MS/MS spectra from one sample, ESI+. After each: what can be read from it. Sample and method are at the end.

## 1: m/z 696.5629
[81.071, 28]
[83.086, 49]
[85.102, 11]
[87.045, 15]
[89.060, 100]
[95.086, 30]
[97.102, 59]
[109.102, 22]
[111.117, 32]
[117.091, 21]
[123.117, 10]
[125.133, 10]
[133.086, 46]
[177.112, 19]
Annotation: Best ion formula, uncertain: C37H78NO10+. This ion alone may not settle the call. Estimated probability 0.88. Observed at 10.8 min.
Peak formulas, by exact mass: 125.133: C9H17+; 123.117: C9H15+; 117.091: C6H13O2+; 111.117: C8H15+; 109.102: C8H13+; 97.102: C7H13+; 95.086: C7H11+; 87.045: C4H7O2+; 85.102: C6H13+; 83.086: C6H11+; 81.071: C6H9+

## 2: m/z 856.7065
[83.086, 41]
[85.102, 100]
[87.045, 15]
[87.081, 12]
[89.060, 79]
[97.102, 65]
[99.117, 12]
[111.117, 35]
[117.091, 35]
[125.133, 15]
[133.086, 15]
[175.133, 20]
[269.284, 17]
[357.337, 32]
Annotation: Best ion formula, uncertain: C46H98NO12+. Estimated probability 0.53. Observed at 12.0 min.
Peak formulas, by exact mass: 357.337: C22H45O3+; 269.284: C18H37O+; 175.133: C9H19O3+; 125.133: C9H17+; 117.091: C6H13O2+; 111.117: C8H15+; 99.117: C7H15+; 97.102: C7H13+; 87.081: C5H11O+; 87.045: C4H7O2+; 85.102: C6H13+; 83.086: C6H11+

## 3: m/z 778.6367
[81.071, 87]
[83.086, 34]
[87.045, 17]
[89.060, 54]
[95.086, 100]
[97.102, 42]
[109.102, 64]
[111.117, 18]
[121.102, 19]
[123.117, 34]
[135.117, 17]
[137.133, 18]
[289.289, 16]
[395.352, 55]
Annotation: By mass alone: 137.133 C10H17+, 135.117 C10H15+, 123.117 C9H15+, 121.102 C9H13+, 111.117 C8H15+, 109.102 C8H13+, 97.102 C7H13+, 95.086 C7H11+, 89.060 C4H9O2+, 87.045 C4H7O2+, 83.086 C6H11+, 81.071 C6H9+. Formula: undetermined. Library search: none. Observed at 11.4 min.

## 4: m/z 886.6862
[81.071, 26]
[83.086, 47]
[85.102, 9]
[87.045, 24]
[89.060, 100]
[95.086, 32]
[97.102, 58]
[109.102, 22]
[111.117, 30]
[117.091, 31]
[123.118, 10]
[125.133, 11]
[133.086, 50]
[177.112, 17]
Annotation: Best ion formula, uncertain: C46H96NO14+. This ion alone may not settle the call. Estimated probability 0.57. Observed at 10.8 min.
Peak formulas, by exact mass: 177.112: C8H17O4+; 133.086: C6H13O3+; 125.133: C9H17+; 123.118: C9H15+; 117.091: C6H13O2+; 111.117: C8H15+; 109.102: C8H13+; 97.102: C7H13+; 95.086: C7H11+; 89.060: C4H9O2+; 87.045: C4H7O2+; 85.102: C6H13+; 83.086: C6H11+; 81.071: C6H9+

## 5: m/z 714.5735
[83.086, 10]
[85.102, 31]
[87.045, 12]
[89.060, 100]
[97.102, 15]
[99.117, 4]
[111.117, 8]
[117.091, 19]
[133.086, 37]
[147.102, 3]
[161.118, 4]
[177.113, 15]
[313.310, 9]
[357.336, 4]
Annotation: Tentatively CCCCCCCCCCCCCCCCCOCCOCCOCCOCCOCCOCCOCCOCCOCCOCCO or a related isomer (C37H76O11, [M+NH4]+). Likely class: Organooxygen compounds. Estimated probability 0.51. Observed at 10.7 min.
Chance of each structure for C37H76O11 [M+NH4]+: CCCCCCCCCCCCCCCCCOCCOCCOCCOCCOCCOCCOCCOCCOCCOCCO (0.38); CCCCCCCCCCCCCCCOCCOCCOCCOCCOCCOCCOCCOCCOCCOCCOCC (0.07); not listed (0.55)
Peak formulas, by exact mass: 357.336: C22H45O3+; 313.310: C20H41O2+; 161.118: C8H17O3+; 117.091: C6H13O2+; 111.117: C8H15+; 99.117: C7H15+; 97.102: C7H13+; 87.045: C4H7O2+; 85.102: C6H13+; 83.086: C6H11+

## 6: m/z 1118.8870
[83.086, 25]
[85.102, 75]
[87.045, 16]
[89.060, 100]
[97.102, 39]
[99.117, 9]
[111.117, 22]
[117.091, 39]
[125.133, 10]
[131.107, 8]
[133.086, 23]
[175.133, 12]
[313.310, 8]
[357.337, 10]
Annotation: By mass alone: 131.107 C7H15O2+, 125.133 C9H17+, 117.091 C6H13O2+, 111.117 C8H15+, 99.117 C7H15+, 97.102 C7H13+, 89.060 C4H9O2+, 87.045 C4H7O2+, 85.102 C6H13+, 83.086 C6H11+. Formula: undetermined. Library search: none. Observed at 12.7 min.

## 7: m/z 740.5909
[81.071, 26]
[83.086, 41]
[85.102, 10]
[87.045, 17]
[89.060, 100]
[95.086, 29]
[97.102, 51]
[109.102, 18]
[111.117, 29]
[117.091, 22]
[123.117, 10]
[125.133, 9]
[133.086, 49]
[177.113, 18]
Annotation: Best ion formula, uncertain: C39H82NO11+. Estimated probability 0.56. Observed at 10.8 min.
Peak formulas, by exact mass: 125.133: C9H17+; 123.117: C9H15+; 117.091: C6H13O2+; 111.117: C8H15+; 109.102: C8H13+; 97.102: C7H13+; 95.086: C7H11+; 87.045: C4H7O2+; 85.102: C6H13+; 83.086: C6H11+; 81.071: C6H9+

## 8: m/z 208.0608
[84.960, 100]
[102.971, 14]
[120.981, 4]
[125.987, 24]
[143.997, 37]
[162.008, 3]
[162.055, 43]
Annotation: Ion C10H10NO4+, likely [M+H]+ of C10H9NO4; structure open. Some main peaks are unassigned, so the spectrum may be mixed. Observed at 14.0 min.

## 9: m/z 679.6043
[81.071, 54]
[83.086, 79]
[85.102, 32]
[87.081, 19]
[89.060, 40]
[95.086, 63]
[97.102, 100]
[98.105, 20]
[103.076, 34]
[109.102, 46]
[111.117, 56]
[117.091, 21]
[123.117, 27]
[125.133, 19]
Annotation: Ranked ion formulas (unconfirmed): C46H79O3+, score 0.77. The first would be C46H78O3 as [M+H]+. Under C46H79O3+: assigned ions: 125.133 C9H17+, 123.117 C9H15+, 117.091 C6H13O2+, 111.117 C8H15+, 109.102 C8H13+, 103.076 C5H11O2+, 97.102 C7H13+, 95.086 C7H11+, 87.081 C5H11O+, 85.102 C6H13+, 83.086 C6H11+, 81.071 C6H9+. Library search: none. Observed at 11.9 min.

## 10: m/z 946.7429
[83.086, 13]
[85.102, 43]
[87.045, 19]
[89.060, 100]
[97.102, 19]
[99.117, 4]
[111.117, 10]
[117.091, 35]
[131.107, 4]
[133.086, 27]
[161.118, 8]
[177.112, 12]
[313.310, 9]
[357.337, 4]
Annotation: By mass alone: 133.086 C6H13O3+, 117.091 C6H13O2+, 111.117 C8H15+, 97.102 C7H13+, 89.060 C4H9O2+, 87.045 C4H7O2+, 85.102 C6H13+, 83.086 C6H11+. Formula: undetermined. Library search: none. Observed at 11.2 min.

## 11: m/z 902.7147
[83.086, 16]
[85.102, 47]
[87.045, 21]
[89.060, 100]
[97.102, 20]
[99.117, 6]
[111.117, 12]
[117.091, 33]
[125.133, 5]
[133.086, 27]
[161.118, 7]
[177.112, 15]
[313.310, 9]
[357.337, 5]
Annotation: By mass alone: 133.086 C6H13O3+, 125.133 C9H17+, 117.091 C6H13O2+, 111.117 C8H15+, 99.117 C7H15+, 97.102 C7H13+, 89.060 C4H9O2+, 87.045 C4H7O2+, 85.102 C6H13+, 83.086 C6H11+. Formula: undetermined. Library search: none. Observed at 11.2 min.

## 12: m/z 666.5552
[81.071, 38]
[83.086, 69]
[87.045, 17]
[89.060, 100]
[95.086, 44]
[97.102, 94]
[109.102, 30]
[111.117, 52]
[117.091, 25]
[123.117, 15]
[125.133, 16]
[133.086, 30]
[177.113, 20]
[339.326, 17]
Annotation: Best ion formula, uncertain: C36H76NO9+. This ion alone may not settle the call. Estimated probability 0.67. Observed at 10.9 min.
Peak formulas, by exact mass: 339.326: C22H43O2+; 125.133: C9H17+; 123.117: C9H15+; 117.091: C6H13O2+; 111.117: C8H15+; 109.102: C8H13+; 97.102: C7H13+; 95.086: C7H11+; 87.045: C4H7O2+; 83.086: C6H11+; 81.071: C6H9+

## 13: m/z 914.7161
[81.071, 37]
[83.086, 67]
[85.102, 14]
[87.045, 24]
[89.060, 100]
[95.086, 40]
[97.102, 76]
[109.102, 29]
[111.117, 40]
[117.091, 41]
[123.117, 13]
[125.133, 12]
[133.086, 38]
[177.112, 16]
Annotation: Best ion formula, uncertain: C48H100NO14+. This ion alone may not settle the call. Estimated probability 0.66. Observed at 11.1 min.
Peak formulas, by exact mass: 125.133: C9H17+; 123.117: C9H15+; 117.091: C6H13O2+; 111.117: C8H15+; 109.102: C8H13+; 97.102: C7H13+; 95.086: C7H11+; 87.045: C4H7O2+; 85.102: C6H13+; 83.086: C6H11+; 81.071: C6H9+

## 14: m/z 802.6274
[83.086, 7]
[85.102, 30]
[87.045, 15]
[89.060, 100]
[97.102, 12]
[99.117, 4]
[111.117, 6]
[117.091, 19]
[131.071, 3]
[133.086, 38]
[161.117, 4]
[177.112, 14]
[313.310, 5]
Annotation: Tentatively CCCCCCCCCCCCCCCCCOCCOCCOCCOCCOCCOCCOCCOCCOCCOCCOCCOCCO or a related isomer (C41H84O13, [M+NH4]+). Likely class: Organooxygen compounds. Estimated probability 0.52. Observed at 10.7 min.
Peak formulas, by exact mass: 313.310: C20H41O2+; 177.112: C8H17O4+; 133.086: C6H13O3+; 117.091: C6H13O2+; 111.117: C8H15+; 99.117: C7H15+; 97.102: C7H13+; 89.060: C4H9O2+; 87.045: C4H7O2+; 85.102: C6H13+; 83.086: C6H11+

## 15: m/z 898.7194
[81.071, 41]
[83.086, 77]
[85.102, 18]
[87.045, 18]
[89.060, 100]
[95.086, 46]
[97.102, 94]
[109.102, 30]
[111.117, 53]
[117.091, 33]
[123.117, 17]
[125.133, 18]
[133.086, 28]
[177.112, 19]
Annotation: By mass alone: 133.086 C6H13O3+, 125.133 C9H17+, 123.117 C9H15+, 117.091 C6H13O2+, 111.117 C8H15+, 109.102 C8H13+, 97.102 C7H13+, 95.086 C7H11+, 89.060 C4H9O2+, 87.045 C4H7O2+, 85.102 C6H13+, 83.086 C6H11+, 81.071 C6H9+. Formula: undetermined. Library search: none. Observed at 11.5 min.

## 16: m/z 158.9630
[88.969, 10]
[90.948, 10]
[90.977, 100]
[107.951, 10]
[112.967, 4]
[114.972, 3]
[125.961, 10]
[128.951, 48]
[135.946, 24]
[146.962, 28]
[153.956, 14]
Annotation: Likely inorganic or metal-containing ion. Estimated probability 0.80. Observed at 14.6 min.

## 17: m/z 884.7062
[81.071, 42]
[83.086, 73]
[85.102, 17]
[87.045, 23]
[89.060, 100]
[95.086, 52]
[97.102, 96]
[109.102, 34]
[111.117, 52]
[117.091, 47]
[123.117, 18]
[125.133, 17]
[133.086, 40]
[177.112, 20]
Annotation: By mass alone: 133.086 C6H13O3+, 125.133 C9H17+, 123.117 C9H15+, 117.091 C6H13O2+, 111.117 C8H15+, 109.102 C8H13+, 97.102 C7H13+, 95.086 C7H11+, 89.060 C4H9O2+, 87.045 C4H7O2+, 85.102 C6H13+, 83.086 C6H11+, 81.071 C6H9+. Formula: undetermined. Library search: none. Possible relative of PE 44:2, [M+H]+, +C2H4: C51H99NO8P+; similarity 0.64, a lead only. Observed at 11.2 min.

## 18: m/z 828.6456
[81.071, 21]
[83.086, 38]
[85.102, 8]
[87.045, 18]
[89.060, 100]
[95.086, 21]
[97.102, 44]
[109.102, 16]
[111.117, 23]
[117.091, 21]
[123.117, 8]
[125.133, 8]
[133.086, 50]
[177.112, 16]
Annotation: Best ion formula, uncertain: C43H90NO13+. This ion alone may not settle the call. Estimated probability 0.69. Observed at 10.7 min.
Peak formulas, by exact mass: 177.112: C8H17O4+; 133.086: C6H13O3+; 125.133: C9H17+; 123.117: C9H15+; 117.091: C6H13O2+; 111.117: C8H15+; 109.102: C8H13+; 97.102: C7H13+; 95.086: C7H11+; 89.060: C4H9O2+; 87.045: C4H7O2+; 85.102: C6H13+; 83.086: C6H11+; 81.071: C6H9+

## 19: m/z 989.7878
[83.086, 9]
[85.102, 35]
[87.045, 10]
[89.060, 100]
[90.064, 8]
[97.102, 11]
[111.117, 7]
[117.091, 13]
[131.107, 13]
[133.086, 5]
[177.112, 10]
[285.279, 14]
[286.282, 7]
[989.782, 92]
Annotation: Ion C54H110NaO13+, likely [M+Na]+ of C54H110O13; structure open. This ion alone may not settle the call. Estimated probability 0.76. Observed at 11.7 min.
Peak formulas, by exact mass: 989.782: precursor; 285.279: C18H37O2+; 131.107: C7H15O2+; 117.091: C6H13O2+; 111.117: C8H15+; 97.102: C7H13+; 87.045: C4H7O2+; 85.102: C6H13+; 83.086: C6H11+

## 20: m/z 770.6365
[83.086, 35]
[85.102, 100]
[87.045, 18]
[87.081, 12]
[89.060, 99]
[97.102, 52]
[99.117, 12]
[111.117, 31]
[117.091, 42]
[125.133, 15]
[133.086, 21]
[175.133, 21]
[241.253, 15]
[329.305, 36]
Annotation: Best ion formula, uncertain: C41H88NO11+. Estimated probability 0.57. Observed at 11.2 min.
Peak formulas, by exact mass: 329.305: C20H41O3+; 241.253: C16H33O+; 175.133: C9H19O3+; 125.133: C9H17+; 117.091: C6H13O2+; 111.117: C8H15+; 99.117: C7H15+; 97.102: C7H13+; 87.081: C5H11O+; 87.045: C4H7O2+; 85.102: C6H13+; 83.086: C6H11+

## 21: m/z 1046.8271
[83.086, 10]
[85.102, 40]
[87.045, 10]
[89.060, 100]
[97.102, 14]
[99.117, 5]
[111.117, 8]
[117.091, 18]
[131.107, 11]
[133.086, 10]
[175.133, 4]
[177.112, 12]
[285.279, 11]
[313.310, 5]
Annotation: By mass alone: 117.091 C6H13O2+, 111.117 C8H15+, 99.117 C7H15+, 97.102 C7H13+, 89.060 C4H9O2+, 87.045 C4H7O2+, 85.102 C6H13+, 83.086 C6H11+. Formula: undetermined. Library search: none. Observed at 12.0 min.

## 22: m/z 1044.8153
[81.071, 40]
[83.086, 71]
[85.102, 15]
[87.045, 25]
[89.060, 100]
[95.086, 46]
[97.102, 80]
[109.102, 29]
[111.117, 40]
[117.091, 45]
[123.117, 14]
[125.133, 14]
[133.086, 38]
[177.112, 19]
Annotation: By mass alone: 125.133 C9H17+, 123.117 C9H15+, 117.091 C6H13O2+, 111.117 C8H15+, 109.102 C8H13+, 97.102 C7H13+, 95.086 C7H11+, 89.060 C4H9O2+, 87.045 C4H7O2+, 85.102 C6H13+, 83.086 C6H11+, 81.071 C6H9+. Formula: undetermined. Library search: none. Observed at 11.5 min.

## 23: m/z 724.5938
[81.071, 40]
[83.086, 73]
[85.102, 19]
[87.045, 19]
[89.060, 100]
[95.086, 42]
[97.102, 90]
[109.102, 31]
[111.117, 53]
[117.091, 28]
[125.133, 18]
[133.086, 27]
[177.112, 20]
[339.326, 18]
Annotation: Best ion formula, uncertain: C39H82NO10+. Estimated probability 0.56. Observed at 11.0 min.
Chance of each structure for C39H78O10 [M+NH4]+: CCCCCCCCC=CCCCCCCCCOCCOCCOCCOCCOCCOCCOCCOCCOCCOC(C)C (in silico) (0.07); C=CCOCCOCCOCCOCCOCCOCCOCCOCCOCCOCCCCCCCCCCCCCCCCCC (0.06); not listed (0.87)
Peak formulas, by exact mass: 339.326: C22H43O2+; 125.133: C9H17+; 117.091: C6H13O2+; 111.117: C8H15+; 109.102: C8H13+; 97.102: C7H13+; 95.086: C7H11+; 87.045: C4H7O2+; 85.102: C6H13+; 83.086: C6H11+; 81.071: C6H9+

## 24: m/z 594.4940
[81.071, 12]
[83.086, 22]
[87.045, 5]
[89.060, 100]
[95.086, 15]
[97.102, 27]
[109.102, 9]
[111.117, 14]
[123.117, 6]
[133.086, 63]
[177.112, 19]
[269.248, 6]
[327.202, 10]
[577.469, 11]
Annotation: Tentatively CCCCCCCCC=CCCCCCCCCOCCOCCOCCOCCOCCOCCOCCO or a related isomer (C32H64O8, [M+NH4]+). Likely class: Organooxygen compounds. Estimated probability 0.56. Observed at 10.7 min.
Chance of each structure for C32H64O8 [M+NH4]+: CCCCCCCCC=CCCCCCCCCOCCOCCOCCOCCOCCOCCOCCO (0.56); not listed (0.44)
Peak formulas, by exact mass: 577.469: C32H65O8+ (loss of NH3); 327.202: C14H31O8+; 269.248: C17H33O2+; 123.117: C9H15+; 111.117: C8H15+; 109.102: C8H13+; 97.102: C7H13+; 95.086: C7H11+; 87.045: C4H7O2+; 83.086: C6H11+; 81.071: C6H9+

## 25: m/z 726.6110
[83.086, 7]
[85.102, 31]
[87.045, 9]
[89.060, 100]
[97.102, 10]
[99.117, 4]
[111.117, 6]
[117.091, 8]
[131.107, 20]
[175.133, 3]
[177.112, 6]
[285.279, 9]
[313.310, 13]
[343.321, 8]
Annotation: By mass alone: 131.107 C7H15O2+, 117.091 C6H13O2+, 111.117 C8H15+, 97.102 C7H13+, 89.060 C4H9O2+, 87.045 C4H7O2+, 85.102 C6H13+, 83.086 C6H11+. Formula: undetermined. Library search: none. Observed at 11.3 min.

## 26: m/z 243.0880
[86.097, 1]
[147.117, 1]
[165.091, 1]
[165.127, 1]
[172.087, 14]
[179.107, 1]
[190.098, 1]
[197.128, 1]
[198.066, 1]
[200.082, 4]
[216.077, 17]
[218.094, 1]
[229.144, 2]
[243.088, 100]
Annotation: Likely lumichrome, Cc1cc2nc3[nH]c(=O)[nH]c(=O)c3nc2cc1C (C12H10N4O2, [M+H]+). Likely class: Pteridines and derivatives. This scan alone may not settle the call. Estimated probability 0.81. Observed at 14.7 min.
Chance of each structure for C12H10N4O2 [M+H]+: lumichrome, Cc1cc2nc3[nH]c(=O)[nH]c(=O)c3nc2cc1C (0.81); 8,9-dimethyl-1H-pyrimido[5,4-c]cinnoline-2,4-dione, Cc1cc2nnc3c(=O)[nH]c(=O)[nH]c3c2cc1C (0.03); not listed (0.16)
Peak formulas, by exact mass: 243.088: precursor; 216.077: C11H10N3O2+ (loss of HCN); 200.082: C11H10N3O+ (loss of HNCO); 198.066: C11H8N3O+ (loss of CH3NO); 172.087: C10H10N3+ (loss of C2HNO2)

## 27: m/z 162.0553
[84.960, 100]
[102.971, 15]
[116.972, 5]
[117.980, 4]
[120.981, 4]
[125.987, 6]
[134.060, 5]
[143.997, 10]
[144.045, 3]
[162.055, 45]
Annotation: Best ion formula, uncertain: C9H8NO2+. Some main peaks are unassigned, so the spectrum may be mixed. Observed at 14.6 min.

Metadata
Organism or sample type: Mus musculus
MS platform: Q Exactive
Preparation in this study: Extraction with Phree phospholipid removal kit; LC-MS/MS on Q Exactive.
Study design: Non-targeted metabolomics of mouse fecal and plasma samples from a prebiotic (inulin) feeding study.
Sample metadata: material: feces; treatment: inulin prebiotic; extract: Phree phospholipid removal kit
Study: Plasma and Fecal Samples
Accession: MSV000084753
